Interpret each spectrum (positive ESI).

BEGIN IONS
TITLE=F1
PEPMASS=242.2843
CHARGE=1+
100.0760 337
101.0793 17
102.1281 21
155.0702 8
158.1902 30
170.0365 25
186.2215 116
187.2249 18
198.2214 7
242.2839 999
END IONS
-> Ion formula probably C16H36N+. It comes off at 4.8 min.

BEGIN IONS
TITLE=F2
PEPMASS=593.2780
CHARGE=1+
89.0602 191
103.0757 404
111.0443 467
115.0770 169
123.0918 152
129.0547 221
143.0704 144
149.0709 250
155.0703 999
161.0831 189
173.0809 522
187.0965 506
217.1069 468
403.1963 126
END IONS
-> By mass alone: 123.0918 C7H11N2+, 111.0443 C6H7O2+, 103.0757 C5H11O2+, 89.0602 C4H9O2+. Candidate ion formulas, none certain: C23H41N6O12+ (93% of fragment height). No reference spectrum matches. It comes off at 4.7 min.

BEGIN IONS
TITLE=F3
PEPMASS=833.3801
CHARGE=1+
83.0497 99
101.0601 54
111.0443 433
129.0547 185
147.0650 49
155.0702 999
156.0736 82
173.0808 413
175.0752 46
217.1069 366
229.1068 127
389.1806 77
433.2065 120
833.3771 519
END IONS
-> By mass alone: 111.0443 C6H7O2+, 101.0601 C5H9O2+, 83.0497 C5H7O+. No confident formula. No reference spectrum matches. It comes off at 5.1 min.

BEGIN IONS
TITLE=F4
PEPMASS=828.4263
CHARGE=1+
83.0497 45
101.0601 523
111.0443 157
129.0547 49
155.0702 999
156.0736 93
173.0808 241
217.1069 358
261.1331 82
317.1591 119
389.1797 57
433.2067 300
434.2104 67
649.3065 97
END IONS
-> By mass alone: 111.0443 C6H7O2+, 101.0601 C5H9O2+. No confident formula. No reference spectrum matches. It comes off at 5.1 min.

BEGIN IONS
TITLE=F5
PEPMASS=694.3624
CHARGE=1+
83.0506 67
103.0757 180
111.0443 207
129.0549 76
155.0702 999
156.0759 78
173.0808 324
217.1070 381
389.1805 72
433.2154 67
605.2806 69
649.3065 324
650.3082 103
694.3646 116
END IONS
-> Neutral losses: C2H7N to 649.3065. By mass alone: 129.0549 C6H9O3+, 111.0443 C6H7O2+, 103.0757 C5H11O2+. No confident formula. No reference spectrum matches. It comes off at 5.4 min.

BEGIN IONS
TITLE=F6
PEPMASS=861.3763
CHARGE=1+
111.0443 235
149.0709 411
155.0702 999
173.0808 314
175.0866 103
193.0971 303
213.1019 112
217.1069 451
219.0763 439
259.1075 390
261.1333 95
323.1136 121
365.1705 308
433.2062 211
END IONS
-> By mass alone: 111.0443 C6H7O2+. No confident formula. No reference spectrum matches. It comes off at 5.3 min.

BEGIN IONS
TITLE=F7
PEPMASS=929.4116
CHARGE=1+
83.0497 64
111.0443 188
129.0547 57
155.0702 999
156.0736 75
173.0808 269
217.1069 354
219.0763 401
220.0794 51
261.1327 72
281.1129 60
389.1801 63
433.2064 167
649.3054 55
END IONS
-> By mass alone: 111.0443 C6H7O2+, 83.0497 C5H7O+. No confident formula. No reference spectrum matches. It comes off at 5.3 min.

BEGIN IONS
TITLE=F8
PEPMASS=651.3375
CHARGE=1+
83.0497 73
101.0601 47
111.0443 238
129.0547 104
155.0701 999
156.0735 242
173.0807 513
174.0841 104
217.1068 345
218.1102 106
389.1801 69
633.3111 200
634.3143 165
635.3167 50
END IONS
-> Neutral losses: NH3 to 634.3143. By mass alone: 111.0443 C6H7O2+, 83.0497 C5H7O+. No confident formula. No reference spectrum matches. It comes off at 5.3 min.

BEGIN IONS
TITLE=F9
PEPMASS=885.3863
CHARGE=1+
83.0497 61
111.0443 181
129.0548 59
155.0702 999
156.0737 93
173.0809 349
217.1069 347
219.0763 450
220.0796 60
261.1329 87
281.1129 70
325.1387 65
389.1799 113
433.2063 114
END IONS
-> By mass alone: 111.0443 C6H7O2+, 83.0497 C5H7O+. No confident formula. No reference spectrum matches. It comes off at 5.4 min.

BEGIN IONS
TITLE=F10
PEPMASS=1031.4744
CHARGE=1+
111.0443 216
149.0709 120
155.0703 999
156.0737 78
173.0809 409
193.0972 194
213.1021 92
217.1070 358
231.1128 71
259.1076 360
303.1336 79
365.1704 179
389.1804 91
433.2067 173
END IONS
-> By mass alone: 111.0443 C6H7O2+. No confident formula. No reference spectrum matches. It comes off at 5.0 min.

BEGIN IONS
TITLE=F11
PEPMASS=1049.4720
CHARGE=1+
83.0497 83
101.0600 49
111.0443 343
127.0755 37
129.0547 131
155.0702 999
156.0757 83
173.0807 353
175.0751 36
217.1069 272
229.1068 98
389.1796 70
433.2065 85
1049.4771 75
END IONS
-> By mass alone: 111.0443 C6H7O2+, 83.0497 C5H7O+. No confident formula. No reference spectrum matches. It comes off at 5.5 min.

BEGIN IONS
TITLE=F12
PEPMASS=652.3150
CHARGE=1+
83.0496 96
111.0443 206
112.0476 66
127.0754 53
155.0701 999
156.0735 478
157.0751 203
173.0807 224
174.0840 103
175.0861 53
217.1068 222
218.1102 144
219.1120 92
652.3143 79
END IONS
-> By mass alone: 111.0443 C6H7O2+, 83.0496 C5H7O+. No confident formula. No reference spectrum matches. It comes off at 4.9 min.

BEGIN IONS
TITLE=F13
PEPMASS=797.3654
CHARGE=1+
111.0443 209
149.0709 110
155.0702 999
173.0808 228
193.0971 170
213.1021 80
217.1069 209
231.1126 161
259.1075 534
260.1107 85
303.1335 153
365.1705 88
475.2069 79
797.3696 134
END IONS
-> By mass alone: 111.0443 C6H7O2+. No confident formula. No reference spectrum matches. It comes off at 4.9 min.

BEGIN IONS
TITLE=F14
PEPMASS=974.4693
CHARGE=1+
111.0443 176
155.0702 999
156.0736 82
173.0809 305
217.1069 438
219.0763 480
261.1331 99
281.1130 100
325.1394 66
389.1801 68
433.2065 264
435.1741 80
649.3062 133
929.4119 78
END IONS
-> By mass alone: 111.0443 C6H7O2+. No confident formula. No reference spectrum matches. It comes off at 5.3 min.

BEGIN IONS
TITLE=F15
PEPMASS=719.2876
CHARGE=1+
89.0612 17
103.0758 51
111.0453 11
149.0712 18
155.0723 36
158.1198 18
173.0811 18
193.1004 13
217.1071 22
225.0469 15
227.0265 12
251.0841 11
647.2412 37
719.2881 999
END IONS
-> Ion formula probably C31H52KO16+. This ion alone may not settle the call. It comes off at 4.7 min.

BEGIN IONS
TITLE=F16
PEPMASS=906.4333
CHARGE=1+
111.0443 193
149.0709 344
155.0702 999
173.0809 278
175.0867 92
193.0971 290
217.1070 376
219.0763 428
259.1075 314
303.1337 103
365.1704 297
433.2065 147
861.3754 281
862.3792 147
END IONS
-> Neutral losses: C2H7N to 861.3754. By mass alone: 111.0443 C6H7O2+. No confident formula. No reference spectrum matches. It comes off at 5.1 min.

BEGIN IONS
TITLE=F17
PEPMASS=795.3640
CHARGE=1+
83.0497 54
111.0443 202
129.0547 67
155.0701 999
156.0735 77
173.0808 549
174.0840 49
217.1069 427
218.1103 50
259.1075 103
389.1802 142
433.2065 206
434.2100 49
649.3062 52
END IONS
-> By mass alone: 111.0443 C6H7O2+, 83.0497 C5H7O+. No confident formula. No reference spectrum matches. It comes off at 4.7 min.

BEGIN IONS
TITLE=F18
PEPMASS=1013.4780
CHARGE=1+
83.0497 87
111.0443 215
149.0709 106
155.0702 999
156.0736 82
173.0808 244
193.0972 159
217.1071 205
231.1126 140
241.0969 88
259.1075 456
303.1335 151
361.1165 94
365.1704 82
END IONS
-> By mass alone: 111.0443 C6H7O2+, 83.0497 C5H7O+. No confident formula. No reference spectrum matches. It comes off at 5.4 min.

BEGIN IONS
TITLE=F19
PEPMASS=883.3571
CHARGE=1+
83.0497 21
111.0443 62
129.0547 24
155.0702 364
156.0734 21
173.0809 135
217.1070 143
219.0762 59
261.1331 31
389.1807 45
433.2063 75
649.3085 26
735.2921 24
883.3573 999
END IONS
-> By mass alone: 111.0443 C6H7O2+, 83.0497 C5H7O+. No confident formula. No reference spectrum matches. It comes off at 5.2 min.

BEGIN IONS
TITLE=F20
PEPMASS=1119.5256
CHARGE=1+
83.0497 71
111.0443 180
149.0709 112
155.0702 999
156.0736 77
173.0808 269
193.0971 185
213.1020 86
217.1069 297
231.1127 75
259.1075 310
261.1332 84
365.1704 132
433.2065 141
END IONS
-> By mass alone: 111.0443 C6H7O2+, 83.0497 C5H7O+. No confident formula. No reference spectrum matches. It comes off at 5.0 min.

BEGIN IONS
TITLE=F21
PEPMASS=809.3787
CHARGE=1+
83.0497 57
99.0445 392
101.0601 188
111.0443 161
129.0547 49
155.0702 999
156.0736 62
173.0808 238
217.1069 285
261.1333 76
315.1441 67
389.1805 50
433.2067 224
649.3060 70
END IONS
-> Ion formula probably C37H61O19+. This ion alone may not settle the call. It comes off at 5.0 min.
Peak formulas, by exact mass: 649.3060 C30H49O15+; 433.2067 C20H33O10+; 389.1805 C18H29O9+; 315.1441 C15H23O7+; 261.1333 C12H21O6+; 217.1069 C10H17O5+; 129.0547 C6H9O3+; 111.0443 C6H7O2+; 101.0601 C5H9O2+; 99.0445 C5H7O2+; 83.0497 C5H7O+

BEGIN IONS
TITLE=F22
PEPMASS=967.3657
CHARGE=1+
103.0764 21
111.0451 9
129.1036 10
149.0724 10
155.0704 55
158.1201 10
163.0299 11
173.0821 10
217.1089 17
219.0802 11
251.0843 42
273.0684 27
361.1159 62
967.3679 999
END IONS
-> By mass alone: 111.0451 C6H7O2+, 103.0764 C5H11O2+. No confident formula. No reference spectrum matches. It comes off at 5.4 min.

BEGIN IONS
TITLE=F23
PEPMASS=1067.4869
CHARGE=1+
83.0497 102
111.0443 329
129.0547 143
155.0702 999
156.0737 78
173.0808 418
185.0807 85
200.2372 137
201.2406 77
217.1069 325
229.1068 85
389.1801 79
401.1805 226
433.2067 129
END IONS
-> By mass alone: 111.0443 C6H7O2+, 83.0497 C5H7O+. No confident formula. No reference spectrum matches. It comes off at 5.5 min.

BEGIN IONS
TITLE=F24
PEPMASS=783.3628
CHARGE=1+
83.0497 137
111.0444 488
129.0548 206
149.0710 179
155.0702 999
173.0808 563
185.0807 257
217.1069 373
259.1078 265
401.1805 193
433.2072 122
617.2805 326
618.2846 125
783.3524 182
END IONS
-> By mass alone: 111.0444 C6H7O2+, 83.0497 C5H7O+. No confident formula. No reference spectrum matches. It comes off at 4.9 min.

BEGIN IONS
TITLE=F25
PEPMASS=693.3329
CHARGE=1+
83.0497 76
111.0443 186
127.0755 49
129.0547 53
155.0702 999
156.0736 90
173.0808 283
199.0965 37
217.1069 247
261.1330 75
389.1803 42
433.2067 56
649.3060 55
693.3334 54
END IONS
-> Likely formula C32H52O16 ([M+H]+, ion C32H53O16+). It comes off at 5.1 min.
Peak formulas, by exact mass: 693.3334 C32H53O16+ (precursor); 649.3060 C30H49O15+ (loss of C2H4O); 433.2067 C20H33O10+; 389.1803 C18H29O9+; 261.1330 C12H21O6+; 217.1069 C10H17O5+; 129.0547 C6H9O3+; 127.0755 C7H11O2+; 111.0443 C6H7O2+; 83.0497 C5H7O+

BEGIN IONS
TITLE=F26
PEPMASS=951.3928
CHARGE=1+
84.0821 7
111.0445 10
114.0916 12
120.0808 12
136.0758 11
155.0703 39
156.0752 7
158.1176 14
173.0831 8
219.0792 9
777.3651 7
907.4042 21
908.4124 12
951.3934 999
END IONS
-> Neutral losses: CO2 to 907.4042. By mass alone: 120.0808 C8H10N+, 114.0916 C6H12NO+, 111.0445 C6H7O2+. No confident formula. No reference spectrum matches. It comes off at 5.2 min.

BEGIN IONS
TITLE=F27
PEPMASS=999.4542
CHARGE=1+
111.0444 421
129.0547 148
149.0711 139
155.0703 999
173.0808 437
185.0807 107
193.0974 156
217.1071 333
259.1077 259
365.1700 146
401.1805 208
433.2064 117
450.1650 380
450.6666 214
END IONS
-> By mass alone: 111.0444 C6H7O2+. No confident formula. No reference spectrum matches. It comes off at 5.1 min.

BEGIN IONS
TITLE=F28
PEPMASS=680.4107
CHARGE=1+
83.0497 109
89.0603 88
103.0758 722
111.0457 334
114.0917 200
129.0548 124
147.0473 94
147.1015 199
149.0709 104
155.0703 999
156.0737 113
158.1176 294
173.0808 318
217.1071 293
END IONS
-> By mass alone: 114.0917 C6H12NO+, 103.0758 C5H11O2+, 89.0603 C4H9O2+, 83.0497 C5H7O+. No confident formula. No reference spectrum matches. It comes off at 5.0 min.

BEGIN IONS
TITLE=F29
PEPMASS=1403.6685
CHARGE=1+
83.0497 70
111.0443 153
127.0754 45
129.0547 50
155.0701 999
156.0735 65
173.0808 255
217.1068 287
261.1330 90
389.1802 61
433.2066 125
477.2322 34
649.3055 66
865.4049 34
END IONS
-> By mass alone: 111.0443 C6H7O2+, 83.0497 C5H7O+. No confident formula. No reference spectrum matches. It comes off at 5.5 min.

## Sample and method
Species: Homo sapiens
Instrument: Q Exactive
Study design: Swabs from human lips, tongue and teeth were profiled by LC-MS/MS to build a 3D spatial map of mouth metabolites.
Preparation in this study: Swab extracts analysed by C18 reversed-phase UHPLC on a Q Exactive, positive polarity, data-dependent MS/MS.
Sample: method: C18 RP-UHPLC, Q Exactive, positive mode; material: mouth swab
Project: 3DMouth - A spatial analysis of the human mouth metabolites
Keywords: Human, Swab, Mouth, Teeth
Repository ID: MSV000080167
